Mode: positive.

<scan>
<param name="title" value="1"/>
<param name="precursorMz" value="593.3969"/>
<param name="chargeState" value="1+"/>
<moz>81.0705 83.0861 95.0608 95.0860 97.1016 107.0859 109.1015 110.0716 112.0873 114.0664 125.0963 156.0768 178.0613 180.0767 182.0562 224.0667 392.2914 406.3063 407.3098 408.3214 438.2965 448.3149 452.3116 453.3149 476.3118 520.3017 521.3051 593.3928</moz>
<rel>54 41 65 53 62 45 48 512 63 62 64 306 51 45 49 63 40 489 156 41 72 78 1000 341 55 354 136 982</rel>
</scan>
Small ions: 156.0768 C6H10N3O2+, 114.0664 C4H8N3O+, 112.0873 C5H10N3+, 110.0716 C5H8N3+, 97.1016 C7H13+, 95.0860 C7H11+, 95.0608 C5H7N2+, 81.0705 C6H9+. Often a marker: 110.0716 (histidine immonium); isomers are possible. tR 4.3 min.

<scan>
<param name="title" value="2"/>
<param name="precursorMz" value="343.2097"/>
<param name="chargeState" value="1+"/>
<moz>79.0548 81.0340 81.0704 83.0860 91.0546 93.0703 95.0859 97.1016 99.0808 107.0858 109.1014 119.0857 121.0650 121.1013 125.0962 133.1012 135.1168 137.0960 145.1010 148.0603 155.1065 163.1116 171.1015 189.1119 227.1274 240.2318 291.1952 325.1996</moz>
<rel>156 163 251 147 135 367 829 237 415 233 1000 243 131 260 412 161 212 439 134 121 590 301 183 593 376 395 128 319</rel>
<ion>"C6H7+" "C5H5O+" "C6H9+" "C6H11+" "C7H7+" "C7H9+" "C7H11+" "C7H13+" "C6H11O+" "C8H11+" "C8H13+" "C9H11+" "C8H9O+" "" "" "" "" "C9H13O+" "C11H13+" "" "C9H15O2+" "C11H15O+" "C9H15O3+" "C9H17O4+" "C12H19O4+" "" "" ""</ion>
</scan>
Likely formula C18H30O6 ([M+H]+, ion C18H31O6+). tR 4.2 min.

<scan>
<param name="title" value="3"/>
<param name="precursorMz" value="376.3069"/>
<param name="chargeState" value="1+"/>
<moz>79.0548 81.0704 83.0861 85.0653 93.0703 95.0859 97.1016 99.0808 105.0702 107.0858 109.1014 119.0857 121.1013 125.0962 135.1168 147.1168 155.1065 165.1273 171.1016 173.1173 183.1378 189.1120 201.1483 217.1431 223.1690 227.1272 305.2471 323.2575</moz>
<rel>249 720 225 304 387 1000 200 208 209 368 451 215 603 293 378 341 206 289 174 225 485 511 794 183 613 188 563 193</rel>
<ion>"C6H7+" "C6H9+" "C6H11+" "C5H9O+" "C7H9+" "C7H11+" "C7H13+" "C6H11O+" "C8H9+" "C8H11+" "C8H13+" "C9H11+" "" "" "" "C11H15+" "C9H15O2+" "C11H17O+" "C9H15O3+" "C9H17O3+" "C11H19O2+" "C9H17O4+" "C11H21O3+" "C11H21O4+" "" "" "C20H33O2+" "C20H35O3+"</ion>
</scan>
Likely formula C20H38O5 ([M+NH4]+, ion C20H42NO5+). tR 4.3 min.

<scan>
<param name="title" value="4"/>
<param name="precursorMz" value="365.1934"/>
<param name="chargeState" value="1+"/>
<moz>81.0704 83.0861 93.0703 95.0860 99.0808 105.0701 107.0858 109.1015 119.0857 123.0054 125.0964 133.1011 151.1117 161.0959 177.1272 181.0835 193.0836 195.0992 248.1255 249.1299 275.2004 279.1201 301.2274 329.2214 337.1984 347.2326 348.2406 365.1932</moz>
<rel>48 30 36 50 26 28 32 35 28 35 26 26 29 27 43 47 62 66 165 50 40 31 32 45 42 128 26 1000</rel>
<ion>"C6H9+" "C6H11+" "C7H9+" "C7H11+" "C6H11O+" "C8H9+" "C8H11+" "C8H13+" "C9H11+" "C4H4NaO3+" "" "" "C10H15O+" "C11H13O+" "C12H17O+" "C8H14NaO3+" "C9H14NaO3+" "C9H16NaO3+" "" "" "" "C13H20NaO5+" "" "" "C17H30NaO5+" "" "" "C18H30NaO6+ (precursor)"</ion>
</scan>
Likely formula C18H30O6 ([M+Na]+, ion C18H30NaO6+). tR 4.3 min.

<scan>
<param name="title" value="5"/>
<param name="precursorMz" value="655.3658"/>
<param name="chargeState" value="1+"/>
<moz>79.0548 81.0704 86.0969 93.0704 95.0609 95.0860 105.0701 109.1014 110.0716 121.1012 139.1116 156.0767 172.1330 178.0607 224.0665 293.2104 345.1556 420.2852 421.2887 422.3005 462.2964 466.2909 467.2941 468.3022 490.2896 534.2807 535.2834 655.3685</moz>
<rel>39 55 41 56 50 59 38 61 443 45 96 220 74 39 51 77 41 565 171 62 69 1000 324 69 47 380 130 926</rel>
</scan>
Small ions: 156.0767 C6H10N3O2+, 110.0716 C5H8N3+, 109.1014 C8H13+, 95.0860 C7H11+, 93.0704 C7H9+, 81.0704 C6H9+. Often a marker: 110.0716 (histidine immonium); isomers are possible. tR 4.2 min.

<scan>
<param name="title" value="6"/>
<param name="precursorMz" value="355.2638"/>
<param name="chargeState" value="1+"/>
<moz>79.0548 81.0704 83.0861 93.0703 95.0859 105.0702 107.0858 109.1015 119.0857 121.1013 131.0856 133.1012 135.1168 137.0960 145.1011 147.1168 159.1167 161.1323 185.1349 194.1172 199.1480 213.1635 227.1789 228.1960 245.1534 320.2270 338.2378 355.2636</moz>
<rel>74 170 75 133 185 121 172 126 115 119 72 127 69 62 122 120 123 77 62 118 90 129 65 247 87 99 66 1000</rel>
<ion>"C6H7+" "C6H9+" "C6H11+" "C7H9+" "C7H11+" "C8H9+" "C8H11+" "C8H13+" "C9H11+" "" "C10H11+" "" "" "C9H13O+" "C11H13+" "C11H15+" "C12H15+" "C12H17+" "" "" "C15H19+" "C16H21+" "C17H23+" "" "C16H21O2+" "" "" "C24H35O2+ (precursor)"</ion>
</scan>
Ion formula C24H35O2+; adduct and structure open. Class: Steroids and steroid derivatives. tR 4.3 min.

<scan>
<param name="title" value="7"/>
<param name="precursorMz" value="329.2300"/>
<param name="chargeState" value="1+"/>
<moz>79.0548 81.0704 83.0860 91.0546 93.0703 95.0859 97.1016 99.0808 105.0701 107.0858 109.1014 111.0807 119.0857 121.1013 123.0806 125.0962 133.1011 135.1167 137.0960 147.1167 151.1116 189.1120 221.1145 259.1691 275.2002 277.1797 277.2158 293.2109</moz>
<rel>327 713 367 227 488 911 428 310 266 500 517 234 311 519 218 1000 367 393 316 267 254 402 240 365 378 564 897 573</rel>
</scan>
Small ions: 147.1167 C11H15+, 123.0806 C8H11O+, 119.0857 C9H11+, 111.0807 C7H11O+, 109.1014 C8H13+, 107.0858 C8H11+, 105.0701 C8H9+, 99.0808 C6H11O+, 97.1016 C7H13+, 95.0859 C7H11+, 93.0703 C7H9+, 91.0546 C7H7+, 83.0860 C6H11+, 81.0704 C6H9+, 79.0548 C6H7+. Often a marker: 91.0546 (benzyl or tropylium); isomers are possible. tR 4.2 min.

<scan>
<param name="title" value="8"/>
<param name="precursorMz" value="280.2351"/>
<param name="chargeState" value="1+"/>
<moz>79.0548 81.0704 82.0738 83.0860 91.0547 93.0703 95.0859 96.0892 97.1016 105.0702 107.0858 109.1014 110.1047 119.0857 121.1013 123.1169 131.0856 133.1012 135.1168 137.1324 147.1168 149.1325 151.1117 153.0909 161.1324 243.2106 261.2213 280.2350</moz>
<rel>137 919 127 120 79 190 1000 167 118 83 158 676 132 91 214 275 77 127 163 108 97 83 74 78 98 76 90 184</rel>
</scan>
Ion formula C18H31O2+; adduct and structure open. What was isolated is the M+1 isotope of that ion. tR 4.3 min.

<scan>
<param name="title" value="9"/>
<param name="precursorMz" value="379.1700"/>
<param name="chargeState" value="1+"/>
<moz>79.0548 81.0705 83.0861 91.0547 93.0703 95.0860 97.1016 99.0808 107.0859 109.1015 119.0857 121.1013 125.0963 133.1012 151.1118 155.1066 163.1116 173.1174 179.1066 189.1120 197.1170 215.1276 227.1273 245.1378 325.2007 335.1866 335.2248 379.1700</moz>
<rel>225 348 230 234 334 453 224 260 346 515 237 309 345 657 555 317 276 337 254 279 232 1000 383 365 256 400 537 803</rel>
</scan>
Ranked ion formulas (unconfirmed): C15H27N2O9+ (score 0.08, explains 85%). Small ions: 173.1174 C9H17O3+, 151.1118 C10H15O+, 119.0857 C9H11+, 109.1015 C8H13+, 107.0859 C8H11+, 99.0808 C6H11O+, 97.1016 C7H13+, 95.0860 C7H11+, 93.0703 C7H9+, 91.0547 C7H7+, 83.0861 C6H11+, 81.0705 C6H9+, 79.0548 C6H7+. Often a marker: 91.0547 (benzyl or tropylium); isomers are possible. tR 4.2 min.

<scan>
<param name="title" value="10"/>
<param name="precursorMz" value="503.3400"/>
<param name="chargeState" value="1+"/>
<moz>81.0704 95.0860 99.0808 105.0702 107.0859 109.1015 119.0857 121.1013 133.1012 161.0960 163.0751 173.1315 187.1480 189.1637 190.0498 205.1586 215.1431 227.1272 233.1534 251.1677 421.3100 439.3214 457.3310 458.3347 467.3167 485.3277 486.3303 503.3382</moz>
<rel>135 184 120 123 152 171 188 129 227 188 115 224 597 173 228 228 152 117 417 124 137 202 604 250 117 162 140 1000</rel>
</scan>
Small ions: 119.0857 C9H11+, 109.1015 C8H13+, 107.0859 C8H11+, 105.0702 C8H9+, 99.0808 C6H11O+, 95.0860 C7H11+, 81.0704 C6H9+. tR 4.2 min.

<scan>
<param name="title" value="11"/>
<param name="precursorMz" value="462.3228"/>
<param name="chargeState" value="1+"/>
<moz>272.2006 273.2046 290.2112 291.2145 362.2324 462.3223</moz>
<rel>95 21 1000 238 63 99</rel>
<ion>"C18H26NO+" "" "C18H28NO2+" "" "C21H32NO4+" "C27H44NO5+ (precursor)"</ion>
</scan>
Tentative composition C27H44NO5+. tR 4.3 min.

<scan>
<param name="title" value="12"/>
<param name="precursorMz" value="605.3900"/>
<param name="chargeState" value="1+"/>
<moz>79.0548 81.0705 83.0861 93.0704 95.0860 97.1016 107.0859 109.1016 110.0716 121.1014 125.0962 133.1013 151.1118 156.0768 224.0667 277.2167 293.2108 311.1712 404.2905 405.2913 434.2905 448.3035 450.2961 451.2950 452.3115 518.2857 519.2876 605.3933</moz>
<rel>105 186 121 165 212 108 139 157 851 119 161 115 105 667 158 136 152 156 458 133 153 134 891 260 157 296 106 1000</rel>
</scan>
Ranked ion formulas (unconfirmed): C32H53N4O7+ (score 0.10, explains 96%). Small ions: 156.0768 C6H10N3O2+, 151.1118 C10H15O+, 110.0716 C5H8N3+, 109.1016 C8H13+, 107.0859 C8H11+, 97.1016 C7H13+, 95.0860 C7H11+, 93.0704 C7H9+, 83.0861 C6H11+, 81.0705 C6H9+, 79.0548 C6H7+. Often a marker: 110.0716 (histidine immonium); isomers are possible. tR 4.3 min.

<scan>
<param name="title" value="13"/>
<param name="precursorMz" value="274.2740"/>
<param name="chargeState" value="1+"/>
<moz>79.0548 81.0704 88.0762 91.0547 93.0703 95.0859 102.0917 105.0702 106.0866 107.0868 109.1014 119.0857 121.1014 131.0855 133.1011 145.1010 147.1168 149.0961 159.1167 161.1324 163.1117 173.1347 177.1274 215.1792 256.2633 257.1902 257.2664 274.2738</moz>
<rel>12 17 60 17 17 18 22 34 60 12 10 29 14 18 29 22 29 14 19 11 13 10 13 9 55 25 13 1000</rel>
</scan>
Ion formula C16H36NO2+; adduct and structure open. tR 4.3 min.

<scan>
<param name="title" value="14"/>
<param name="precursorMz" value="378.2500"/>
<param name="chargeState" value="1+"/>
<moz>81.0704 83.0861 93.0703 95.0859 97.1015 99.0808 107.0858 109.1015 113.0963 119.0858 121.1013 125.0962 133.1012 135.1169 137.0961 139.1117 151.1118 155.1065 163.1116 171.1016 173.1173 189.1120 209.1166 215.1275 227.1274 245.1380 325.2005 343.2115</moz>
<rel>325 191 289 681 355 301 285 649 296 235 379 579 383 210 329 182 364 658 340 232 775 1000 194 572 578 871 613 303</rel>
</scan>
Ranked ion formulas (unconfirmed): C18H36NO7+ (score 0.37, explains 95%). Small ions: 151.1118 C10H15O+, 139.1117 C9H15O+, 137.0961 C9H13O+, 119.0858 C9H11+, 113.0963 C7H13O+, 109.1015 C8H13+, 107.0858 C8H11+, 99.0808 C6H11O+, 97.1015 C7H13+, 95.0859 C7H11+, 93.0703 C7H9+, 83.0861 C6H11+, 81.0704 C6H9+. tR 4.2 min.

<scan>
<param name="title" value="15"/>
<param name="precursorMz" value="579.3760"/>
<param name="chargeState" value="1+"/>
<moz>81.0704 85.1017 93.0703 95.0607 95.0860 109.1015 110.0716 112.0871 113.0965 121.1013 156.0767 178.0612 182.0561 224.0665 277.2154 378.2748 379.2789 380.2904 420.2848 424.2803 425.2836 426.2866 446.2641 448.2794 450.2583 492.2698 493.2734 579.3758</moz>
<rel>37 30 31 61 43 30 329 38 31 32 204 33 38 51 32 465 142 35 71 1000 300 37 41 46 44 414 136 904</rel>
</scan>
Small ions: 156.0767 C6H10N3O2+, 110.0716 C5H8N3+, 95.0607 C5H7N2+. Often a marker: 110.0716 (histidine immonium); isomers are possible. tR 4.2 min.

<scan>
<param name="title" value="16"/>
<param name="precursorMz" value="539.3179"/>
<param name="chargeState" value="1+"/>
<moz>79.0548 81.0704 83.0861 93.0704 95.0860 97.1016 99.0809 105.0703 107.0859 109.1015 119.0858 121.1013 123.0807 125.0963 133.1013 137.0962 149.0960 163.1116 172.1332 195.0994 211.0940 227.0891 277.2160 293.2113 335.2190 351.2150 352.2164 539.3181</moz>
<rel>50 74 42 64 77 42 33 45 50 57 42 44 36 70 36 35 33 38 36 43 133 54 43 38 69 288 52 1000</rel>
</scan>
Ranked ion formulas (unconfirmed): C25H51N2O6S2+ (score 0.10, explains 100%). Small ions: 137.0962 C9H13O+, 123.0807 C8H11O+, 119.0858 C9H11+, 109.1015 C8H13+, 107.0859 C8H11+, 105.0703 C8H9+, 99.0809 C6H11O+, 97.1016 C7H13+, 95.0860 C7H11+, 93.0704 C7H9+, 83.0861 C6H11+, 81.0704 C6H9+, 79.0548 C6H7+. tR 4.2 min.

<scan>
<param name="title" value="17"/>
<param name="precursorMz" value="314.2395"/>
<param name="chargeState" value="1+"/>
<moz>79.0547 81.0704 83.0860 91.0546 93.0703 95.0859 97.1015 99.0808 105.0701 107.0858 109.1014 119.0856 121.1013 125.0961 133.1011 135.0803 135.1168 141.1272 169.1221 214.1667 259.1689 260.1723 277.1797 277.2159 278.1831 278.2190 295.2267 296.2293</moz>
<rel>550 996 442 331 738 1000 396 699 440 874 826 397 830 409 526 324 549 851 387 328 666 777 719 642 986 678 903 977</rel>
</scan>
Mass differences fit H2O to 296.2293, 2 H2O to 278.2190. Small ions: 109.1014 C8H13+, 107.0858 C8H11+, 105.0701 C8H9+, 99.0808 C6H11O+, 97.1015 C7H13+, 95.0859 C7H11+, 93.0703 C7H9+, 91.0546 C7H7+, 83.0860 C6H11+, 81.0704 C6H9+, 79.0547 C6H7+. Often a marker: 91.0546 (benzyl or tropylium); isomers are possible. tR 4.2 min.

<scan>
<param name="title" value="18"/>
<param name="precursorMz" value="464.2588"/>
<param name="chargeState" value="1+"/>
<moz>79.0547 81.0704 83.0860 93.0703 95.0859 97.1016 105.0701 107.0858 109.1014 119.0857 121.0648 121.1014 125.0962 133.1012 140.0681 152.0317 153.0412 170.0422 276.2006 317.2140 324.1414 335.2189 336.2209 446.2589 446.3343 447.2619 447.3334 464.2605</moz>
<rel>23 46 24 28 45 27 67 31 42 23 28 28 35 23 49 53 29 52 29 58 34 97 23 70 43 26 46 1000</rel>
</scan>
Small ions: 121.0648 C8H9O+, 119.0857 C9H11+, 109.1014 C8H13+, 107.0858 C8H11+, 105.0701 C8H9+, 97.1016 C7H13+, 95.0859 C7H11+, 93.0703 C7H9+, 83.0860 C6H11+, 81.0704 C6H9+, 79.0547 C6H7+. tR 4.2 min.

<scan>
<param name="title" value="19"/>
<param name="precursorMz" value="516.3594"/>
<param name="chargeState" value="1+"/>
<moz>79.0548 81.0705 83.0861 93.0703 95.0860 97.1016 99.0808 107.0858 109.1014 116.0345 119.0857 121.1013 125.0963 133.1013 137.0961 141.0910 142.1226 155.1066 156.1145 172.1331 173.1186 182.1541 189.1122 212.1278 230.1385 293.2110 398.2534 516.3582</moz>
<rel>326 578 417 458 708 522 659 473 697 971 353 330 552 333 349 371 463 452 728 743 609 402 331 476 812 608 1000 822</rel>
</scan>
Small ions: 142.1226 C8H16NO+, 141.0910 C8H13O2+, 137.0961 C9H13O+, 119.0857 C9H11+, 116.0345 C4H6NO3+, 109.1014 C8H13+, 107.0858 C8H11+, 99.0808 C6H11O+, 97.1016 C7H13+, 95.0860 C7H11+, 93.0703 C7H9+, 83.0861 C6H11+, 81.0705 C6H9+, 79.0548 C6H7+. tR 4.3 min.

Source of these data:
Study organism: Homo sapiens
Acquired on: Q Exactive
Preparation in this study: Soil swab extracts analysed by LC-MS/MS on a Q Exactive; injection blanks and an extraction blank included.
Sample metadata: treatment: corpse decomposition; setting: pine forest; time: 18 days since placement; material: soil beneath corpse left hip; health: post rupture
Dataset: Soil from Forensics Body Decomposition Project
